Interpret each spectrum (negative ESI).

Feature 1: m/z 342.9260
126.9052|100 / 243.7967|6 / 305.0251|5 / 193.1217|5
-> Reads as inorganic or metal-containing ion. Estimated probability 0.65. tR 3078 s. Collision energy 37.

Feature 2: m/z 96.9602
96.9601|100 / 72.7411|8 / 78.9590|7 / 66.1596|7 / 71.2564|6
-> Best ion formula, uncertain: HO4S-. Possibly formed in the source. tR 3076 s. Collision energy 37.

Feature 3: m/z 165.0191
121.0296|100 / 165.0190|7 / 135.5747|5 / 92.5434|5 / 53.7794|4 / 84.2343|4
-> Ion C8H5O4-, likely [M-H]- of C8H6O4; structure open. A better scan would help confirm this. Estimated probability 0.90. tR 3030 s. Collision energy 37.
Assigned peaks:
121.0296: C7H5O2- (loss of CO2)
165.0190: precursor

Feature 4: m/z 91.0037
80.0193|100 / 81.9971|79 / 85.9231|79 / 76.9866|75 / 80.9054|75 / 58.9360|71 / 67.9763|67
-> Best ion formula, uncertain: C2H3O4-. This ion alone may not settle the call. Much of the strong signal is not assigned to this ion. tR 3107 s. Collision energy 37.

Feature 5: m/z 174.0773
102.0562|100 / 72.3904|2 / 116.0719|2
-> Ion C7H12NO4-, likely [M-H]- of C7H13NO4; structure open. Estimated probability 0.98. tR 3062 s. Collision energy 37.
Assigned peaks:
102.0562: C4H8NO2- (loss of C3H4O2)

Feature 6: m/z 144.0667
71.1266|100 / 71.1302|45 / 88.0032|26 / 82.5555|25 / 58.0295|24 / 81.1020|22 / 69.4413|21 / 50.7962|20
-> Ion C6H10NO3-, likely [M-H]- of C6H11NO3; structure open. Much of the strong signal is not assigned to this ion. tR 3018 s. Collision energy 37.

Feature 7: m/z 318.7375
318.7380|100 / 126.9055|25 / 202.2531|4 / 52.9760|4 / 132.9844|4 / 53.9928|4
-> Reads as inorganic or metal-containing ion. Estimated probability 0.65. tR 3073 s. Collision energy 37.

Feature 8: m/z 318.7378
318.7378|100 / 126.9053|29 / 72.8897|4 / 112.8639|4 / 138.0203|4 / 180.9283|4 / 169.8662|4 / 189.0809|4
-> Reads as inorganic or metal-containing ion. Estimated probability 0.65. tR 3175 s. Collision energy 37.

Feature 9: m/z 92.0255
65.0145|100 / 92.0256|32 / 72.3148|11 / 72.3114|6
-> Ion C4H2N3-, likely [M-H]- of C4H3N3; structure open. Likely class: Organonitrogen compounds. A better scan would help confirm this. Estimated probability 0.93. tR 3129 s. Collision energy 37.
Assigned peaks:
65.0145: C3HN2- (loss of HCN)
92.0256: precursor
Chance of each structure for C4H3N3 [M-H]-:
2-(aminomethylidene)propanedinitrile, N#CC(C#N)=CN 0.43
2-aminobut-2-enedinitrile, N#CC=C(N)C#N 0.04
1H-pyrazole-4-carbonitrile, N#Cc1cn[nH]c1 0.03
other 0.50

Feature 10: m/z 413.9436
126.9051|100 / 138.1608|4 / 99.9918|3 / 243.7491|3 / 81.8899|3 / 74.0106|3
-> Reads as inorganic or metal-containing ion. Estimated probability 0.65. tR 3123 s. Collision energy 37.

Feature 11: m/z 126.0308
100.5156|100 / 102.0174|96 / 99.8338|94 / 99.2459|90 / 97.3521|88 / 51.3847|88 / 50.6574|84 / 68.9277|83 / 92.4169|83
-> Best ion formula, uncertain: C4H4N3O2-. This ion alone may not settle the call. Much of the strong signal is not assigned to this ion. The spectrum may be mixed. tR 3173 s. Collision energy 37.

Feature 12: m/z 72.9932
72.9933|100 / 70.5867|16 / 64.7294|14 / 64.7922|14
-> Best ion formula, uncertain: C2HO3-. Possibly formed in the source. tR 3174 s. Collision energy 37.

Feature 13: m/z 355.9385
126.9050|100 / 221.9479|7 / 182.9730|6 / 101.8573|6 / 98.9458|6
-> Reads as inorganic or metal-containing ion. Estimated probability 0.65. tR 3122 s. Collision energy 37.

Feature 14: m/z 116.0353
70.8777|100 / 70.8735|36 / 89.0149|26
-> Best ion formula, uncertain: C4H6NO3-. A better scan would help confirm this. Much of the strong signal is not assigned to this ion. tR 3123 s. Collision energy 37.

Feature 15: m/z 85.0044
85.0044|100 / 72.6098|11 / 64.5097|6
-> Composition C2HN2O2-; not identified further. A better scan would help confirm this. tR 3105 s. Collision energy 37.

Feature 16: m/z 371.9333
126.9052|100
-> Reads as inorganic or metal-containing ion. Estimated probability 0.65. tR 3109 s. Collision energy 37.

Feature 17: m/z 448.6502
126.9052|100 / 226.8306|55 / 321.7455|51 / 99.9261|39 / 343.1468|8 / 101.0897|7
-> Reads as inorganic or metal-containing ion. Estimated probability 0.80. tR 3066 s. Collision energy 37.

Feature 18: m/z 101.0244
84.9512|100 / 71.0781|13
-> Ion C4H5O3-, likely [M-H]- of C4H6O3; structure open. The spectrum may be mixed. tR 3122 s. Collision energy 37.

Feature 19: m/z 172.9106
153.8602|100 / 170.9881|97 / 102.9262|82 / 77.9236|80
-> Reads as inorganic or metal-containing ion. Estimated probability 0.65. tR 3058 s. Collision energy 37.

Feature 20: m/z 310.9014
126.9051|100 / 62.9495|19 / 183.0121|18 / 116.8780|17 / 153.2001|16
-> Reads as inorganic or metal-containing ion. Estimated probability 0.65. tR 3056 s. Collision energy 37.

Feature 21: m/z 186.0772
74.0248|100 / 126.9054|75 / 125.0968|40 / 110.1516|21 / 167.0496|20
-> Best ion formula, uncertain: C8H12NO4-. Much of the strong signal is not assigned to this ion. tR 3180 s. Collision energy 37.

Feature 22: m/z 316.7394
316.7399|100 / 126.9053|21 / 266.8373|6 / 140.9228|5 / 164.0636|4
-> Reads as inorganic or metal-containing ion. Estimated probability 0.65. tR 3013 s. Collision energy 37.

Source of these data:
Organism: Mus musculus
Acquired on: Thermo Q Exactive Plus Orbitrap
Sample metadata: material: primary hepatocytes; treatment: 5 mM glutamine resupply after glutamine-free medium; time: 60 min after glutamine; genotype: wild type; chromatography: Other; HILICpak VT50 2D column (150 mm x 2.0 mm, 5 µm particle size, Shodex, Japan)
Title: GLS2KO vs WT mouse hepatocytes
